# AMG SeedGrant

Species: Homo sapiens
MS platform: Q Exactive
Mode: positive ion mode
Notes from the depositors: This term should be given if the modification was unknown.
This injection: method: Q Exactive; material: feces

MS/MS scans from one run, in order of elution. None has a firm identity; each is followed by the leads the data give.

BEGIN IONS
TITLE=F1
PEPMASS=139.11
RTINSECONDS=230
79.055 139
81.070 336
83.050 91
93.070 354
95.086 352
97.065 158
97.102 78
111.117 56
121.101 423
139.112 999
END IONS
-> Fragments with one fitting formula: 121.101 C9H13+, 97.102 C7H13+, 95.086 C7H11+, 93.070 C7H9+, 81.070 C6H9+, 79.055 C6H7+.

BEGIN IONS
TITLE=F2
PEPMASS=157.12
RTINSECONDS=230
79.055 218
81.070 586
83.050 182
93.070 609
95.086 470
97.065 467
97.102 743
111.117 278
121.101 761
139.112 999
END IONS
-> Fragments with one fitting formula: 97.065 C6H9O+, 83.050 C5H7O+, 81.070 C6H9+.

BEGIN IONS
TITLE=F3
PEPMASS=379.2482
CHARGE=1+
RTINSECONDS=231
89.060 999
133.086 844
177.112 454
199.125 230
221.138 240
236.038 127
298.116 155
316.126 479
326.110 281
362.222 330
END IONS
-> Fragments with one fitting formula: 89.060 C4H9O2+.

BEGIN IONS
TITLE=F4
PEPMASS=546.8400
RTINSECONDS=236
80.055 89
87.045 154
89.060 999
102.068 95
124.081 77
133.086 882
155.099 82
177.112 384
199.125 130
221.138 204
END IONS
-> Fragments with one fitting formula: 89.060 C4H9O2+, 87.045 C4H7O2+.

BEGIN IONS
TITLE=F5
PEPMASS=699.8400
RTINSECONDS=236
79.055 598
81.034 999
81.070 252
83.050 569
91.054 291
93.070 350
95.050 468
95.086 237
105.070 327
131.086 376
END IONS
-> Fragments with one fitting formula: 131.086 C10H11+, 105.070 C8H9+, 95.086 C7H11+, 95.050 C6H7O+, 93.070 C7H9+, 91.054 C7H7+, 83.050 C5H7O+, 81.070 C6H9+, 81.034 C5H5O+, 79.055 C6H7+.

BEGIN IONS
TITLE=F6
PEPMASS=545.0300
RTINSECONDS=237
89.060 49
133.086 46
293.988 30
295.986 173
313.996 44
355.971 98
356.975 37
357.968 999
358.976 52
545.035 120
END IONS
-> Reads as inorganic or metal-containing ion. Confidence 0.80.

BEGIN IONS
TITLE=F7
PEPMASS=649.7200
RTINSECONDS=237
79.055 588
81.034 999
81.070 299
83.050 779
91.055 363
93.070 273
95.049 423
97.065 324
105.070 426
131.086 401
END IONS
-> Fragments with one fitting formula: 131.086 C10H11+, 105.070 C8H9+, 97.065 C6H9O+, 95.049 C6H7O+, 93.070 C7H9+, 91.055 C7H7+, 83.050 C5H7O+, 81.070 C6H9+, 81.034 C5H5O+, 79.055 C6H7+.

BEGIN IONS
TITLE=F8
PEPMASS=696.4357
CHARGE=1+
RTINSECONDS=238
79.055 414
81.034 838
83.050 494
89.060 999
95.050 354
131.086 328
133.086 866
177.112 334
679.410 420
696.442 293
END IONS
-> Fragments with one fitting formula: 131.086 C10H11+, 95.050 C6H7O+, 89.060 C4H9O2+, 83.050 C5H7O+, 81.034 C5H5O+, 79.055 C6H7+.

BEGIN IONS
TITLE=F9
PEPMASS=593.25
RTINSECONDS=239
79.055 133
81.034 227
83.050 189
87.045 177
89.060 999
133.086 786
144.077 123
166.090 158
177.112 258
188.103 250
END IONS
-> Fragments with one fitting formula: 89.060 C4H9O2+, 87.045 C4H7O2+, 83.050 C5H7O+, 81.034 C5H5O+, 79.055 C6H7+.

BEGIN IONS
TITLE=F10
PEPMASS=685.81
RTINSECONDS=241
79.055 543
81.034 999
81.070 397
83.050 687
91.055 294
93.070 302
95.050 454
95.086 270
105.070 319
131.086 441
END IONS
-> Fragments with one fitting formula: 131.086 C10H11+, 105.070 C8H9+, 95.086 C7H11+, 95.050 C6H7O+, 93.070 C7H9+, 91.055 C7H7+, 83.050 C5H7O+, 81.070 C6H9+, 81.034 C5H5O+, 79.055 C6H7+.

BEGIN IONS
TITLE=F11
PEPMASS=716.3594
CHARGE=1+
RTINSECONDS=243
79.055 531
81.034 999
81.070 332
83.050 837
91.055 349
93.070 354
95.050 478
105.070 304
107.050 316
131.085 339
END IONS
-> Fragments with one fitting formula: 131.085 C10H11+, 107.050 C7H7O+, 105.070 C8H9+, 95.050 C6H7O+, 93.070 C7H9+, 91.055 C7H7+, 83.050 C5H7O+, 81.070 C6H9+, 81.034 C5H5O+, 79.055 C6H7+.

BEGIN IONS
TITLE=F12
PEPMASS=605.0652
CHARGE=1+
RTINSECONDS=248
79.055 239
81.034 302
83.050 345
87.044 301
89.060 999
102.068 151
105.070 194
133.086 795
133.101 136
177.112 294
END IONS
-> Fragments with one fitting formula: 105.070 C8H9+, 89.060 C4H9O2+, 87.044 C4H7O2+, 83.050 C5H7O+, 81.034 C5H5O+, 79.055 C6H7+.

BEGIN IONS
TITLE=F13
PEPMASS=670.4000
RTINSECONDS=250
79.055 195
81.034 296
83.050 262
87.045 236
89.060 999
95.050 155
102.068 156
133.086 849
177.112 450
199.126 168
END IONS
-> Fragments with one fitting formula: 95.050 C6H7O+, 89.060 C4H9O2+, 87.045 C4H7O2+, 83.050 C5H7O+, 81.034 C5H5O+, 79.055 C6H7+.

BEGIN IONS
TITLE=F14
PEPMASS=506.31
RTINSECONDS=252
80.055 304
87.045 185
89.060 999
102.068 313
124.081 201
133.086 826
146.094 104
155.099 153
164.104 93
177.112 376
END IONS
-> Fragments with one fitting formula: 89.060 C4H9O2+, 87.045 C4H7O2+.

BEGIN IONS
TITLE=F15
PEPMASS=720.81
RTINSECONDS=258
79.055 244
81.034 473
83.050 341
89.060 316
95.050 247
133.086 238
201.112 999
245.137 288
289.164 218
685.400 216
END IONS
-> Fragments with one fitting formula: 95.050 C6H7O+, 89.060 C4H9O2+, 83.050 C5H7O+, 81.034 C5H5O+, 79.055 C6H7+.
